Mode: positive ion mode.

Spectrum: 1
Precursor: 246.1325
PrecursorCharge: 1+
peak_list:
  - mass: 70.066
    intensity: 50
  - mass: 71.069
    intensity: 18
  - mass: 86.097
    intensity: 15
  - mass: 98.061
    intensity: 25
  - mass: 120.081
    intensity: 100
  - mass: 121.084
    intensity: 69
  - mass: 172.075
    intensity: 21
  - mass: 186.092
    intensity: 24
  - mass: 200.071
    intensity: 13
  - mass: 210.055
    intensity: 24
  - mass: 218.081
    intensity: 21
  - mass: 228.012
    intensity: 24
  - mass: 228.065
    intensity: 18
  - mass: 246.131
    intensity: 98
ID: Fragments with one fitting formula: 120.081 C8H10N+, 98.061 C5H8NO+, 86.097 C5H12N+. Often a marker: 120.081 (phenylalanine immonium), 86.097 (leucine or isoleucine immonium); isomers are possible. No formula scored well. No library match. It comes off at 674 s.

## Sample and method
MS platform: Q Exactive
Study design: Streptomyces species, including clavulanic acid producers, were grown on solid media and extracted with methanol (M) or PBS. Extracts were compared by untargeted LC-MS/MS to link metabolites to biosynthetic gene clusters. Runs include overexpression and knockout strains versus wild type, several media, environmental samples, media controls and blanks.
Run type: medium control
Extract: methanol
Project: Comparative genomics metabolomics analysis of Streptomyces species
